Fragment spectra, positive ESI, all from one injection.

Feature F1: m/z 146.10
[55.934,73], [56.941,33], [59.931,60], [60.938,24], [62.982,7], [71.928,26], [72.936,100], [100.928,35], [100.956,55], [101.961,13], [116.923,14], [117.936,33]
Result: Reads as inorganic or metal-containing ion. Retention time: 7.6 min.

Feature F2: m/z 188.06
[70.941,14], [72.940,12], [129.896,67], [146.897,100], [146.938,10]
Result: Reads as inorganic or metal-containing ion. The spectrum may be mixed. Retention time: 7.6 min.

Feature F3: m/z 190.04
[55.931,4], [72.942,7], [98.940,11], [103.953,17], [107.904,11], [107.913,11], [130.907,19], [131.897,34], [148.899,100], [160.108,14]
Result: Reads as inorganic or metal-containing ion. Retention time: 7.5 min.

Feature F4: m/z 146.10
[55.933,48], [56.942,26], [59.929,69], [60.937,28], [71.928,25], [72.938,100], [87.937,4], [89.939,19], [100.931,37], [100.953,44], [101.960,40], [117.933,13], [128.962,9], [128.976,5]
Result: Reads as inorganic or metal-containing ion. Retention time: 7.5 min.

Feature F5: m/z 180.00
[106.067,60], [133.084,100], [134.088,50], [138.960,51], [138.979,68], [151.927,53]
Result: Reads as inorganic or metal-containing ion. This scan alone may not settle the call. Retention time: 7.5 min.

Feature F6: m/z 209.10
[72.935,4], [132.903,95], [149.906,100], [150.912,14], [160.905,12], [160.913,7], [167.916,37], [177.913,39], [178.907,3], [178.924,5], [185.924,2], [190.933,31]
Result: Reads as inorganic or metal-containing ion. Retention time: 7.5 min.

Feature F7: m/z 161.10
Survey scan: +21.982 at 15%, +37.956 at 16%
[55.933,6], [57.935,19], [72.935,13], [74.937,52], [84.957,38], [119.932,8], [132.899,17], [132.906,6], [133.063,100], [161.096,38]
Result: Reads as inorganic or metal-containing ion. This scan alone may not settle the call. Retention time: 7.5 min.

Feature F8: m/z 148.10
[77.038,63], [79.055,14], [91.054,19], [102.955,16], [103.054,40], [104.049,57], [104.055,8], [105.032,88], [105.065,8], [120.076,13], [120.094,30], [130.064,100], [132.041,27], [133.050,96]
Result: Reads as inorganic or metal-containing ion. This scan alone may not settle the call. Retention time: 7.6 min.

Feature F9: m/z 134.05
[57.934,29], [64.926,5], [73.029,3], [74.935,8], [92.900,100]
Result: Reads as inorganic or metal-containing ion. Retention time: 7.5 min.

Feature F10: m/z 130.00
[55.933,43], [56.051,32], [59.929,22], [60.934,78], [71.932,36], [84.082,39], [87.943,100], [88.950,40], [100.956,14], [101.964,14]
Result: Reads as inorganic or metal-containing ion. This scan alone may not settle the call. Retention time: 7.5 min.

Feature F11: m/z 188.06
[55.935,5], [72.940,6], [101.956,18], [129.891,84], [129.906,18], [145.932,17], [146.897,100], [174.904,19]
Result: Reads as inorganic or metal-containing ion. Retention time: 7.5 min.

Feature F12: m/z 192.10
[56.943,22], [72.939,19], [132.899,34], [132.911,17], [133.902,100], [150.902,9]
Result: Reads as inorganic or metal-containing ion. Retention time: 7.6 min.

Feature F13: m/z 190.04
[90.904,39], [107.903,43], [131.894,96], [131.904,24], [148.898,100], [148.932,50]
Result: Reads as inorganic or metal-containing ion. Retention time: 7.6 min.

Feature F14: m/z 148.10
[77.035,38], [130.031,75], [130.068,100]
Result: Reads as inorganic or metal-containing ion. This scan alone may not settle the call. Retention time: 7.5 min.

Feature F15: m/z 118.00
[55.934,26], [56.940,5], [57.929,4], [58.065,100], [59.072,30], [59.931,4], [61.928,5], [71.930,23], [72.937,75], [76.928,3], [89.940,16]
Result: Reads as inorganic or metal-containing ion. Retention time: 7.5 min.

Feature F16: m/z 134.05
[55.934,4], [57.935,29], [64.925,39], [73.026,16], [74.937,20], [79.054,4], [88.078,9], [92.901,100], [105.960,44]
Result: Reads as inorganic or metal-containing ion. Retention time: 7.6 min.

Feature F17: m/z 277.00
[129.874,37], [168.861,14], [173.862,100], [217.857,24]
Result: Reads as inorganic or metal-containing ion. This scan alone may not settle the call. Retention time: 7.5 min.

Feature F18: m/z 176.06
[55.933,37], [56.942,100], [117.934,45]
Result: Reads as inorganic or metal-containing ion. This scan alone may not settle the call. Retention time: 7.5 min.

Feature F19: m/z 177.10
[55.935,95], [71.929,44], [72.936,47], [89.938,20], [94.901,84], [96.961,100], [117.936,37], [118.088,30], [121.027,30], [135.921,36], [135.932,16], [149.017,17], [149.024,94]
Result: Reads as inorganic or metal-containing ion. This scan alone may not settle the call. Retention time: 7.6 min.

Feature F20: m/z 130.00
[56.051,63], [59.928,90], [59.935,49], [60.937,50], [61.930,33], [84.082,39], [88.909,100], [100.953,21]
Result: Reads as inorganic or metal-containing ion. This scan alone may not settle the call. Retention time: 7.5 min.

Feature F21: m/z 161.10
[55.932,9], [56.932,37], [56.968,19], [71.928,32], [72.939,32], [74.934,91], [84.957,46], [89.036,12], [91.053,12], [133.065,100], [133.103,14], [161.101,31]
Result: Reads as inorganic or metal-containing ion. This scan alone may not settle the call. Retention time: 7.6 min.

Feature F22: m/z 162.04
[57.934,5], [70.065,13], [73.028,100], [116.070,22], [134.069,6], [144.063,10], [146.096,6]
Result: Formula: undetermined. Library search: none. Retention time: 7.5 min.

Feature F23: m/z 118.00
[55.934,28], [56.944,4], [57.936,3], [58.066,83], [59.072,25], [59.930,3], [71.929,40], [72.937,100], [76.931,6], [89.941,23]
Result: Reads as inorganic or metal-containing ion. Retention time: 7.6 min.

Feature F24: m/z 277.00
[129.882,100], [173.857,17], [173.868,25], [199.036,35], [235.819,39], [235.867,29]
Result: Reads as inorganic or metal-containing ion. This scan alone may not settle the call. Retention time: 7.6 min.

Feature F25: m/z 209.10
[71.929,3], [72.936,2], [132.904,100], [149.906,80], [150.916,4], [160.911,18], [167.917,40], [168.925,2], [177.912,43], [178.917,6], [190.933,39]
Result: Reads as inorganic or metal-containing ion. Retention time: 7.5 min.

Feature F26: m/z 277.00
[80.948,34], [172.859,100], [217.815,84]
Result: Reads as inorganic or metal-containing ion. This scan alone may not settle the call. Retention time: 7.5 min.

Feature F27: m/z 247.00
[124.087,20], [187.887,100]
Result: Reads as inorganic or metal-containing ion. This scan alone may not settle the call. Retention time: 7.5 min.

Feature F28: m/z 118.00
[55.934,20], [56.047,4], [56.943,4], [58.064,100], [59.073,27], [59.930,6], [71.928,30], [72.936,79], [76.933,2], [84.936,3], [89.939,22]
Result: Reads as inorganic or metal-containing ion. Retention time: 7.5 min.

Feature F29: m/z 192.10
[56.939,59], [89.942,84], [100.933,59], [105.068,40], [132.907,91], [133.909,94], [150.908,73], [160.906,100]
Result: Reads as inorganic or metal-containing ion. This scan alone may not settle the call. The spectrum may be mixed. Retention time: 7.5 min.

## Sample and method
Mass spectrometer: ABI Sciex 5600 TripleTOF
Run type: standard
Run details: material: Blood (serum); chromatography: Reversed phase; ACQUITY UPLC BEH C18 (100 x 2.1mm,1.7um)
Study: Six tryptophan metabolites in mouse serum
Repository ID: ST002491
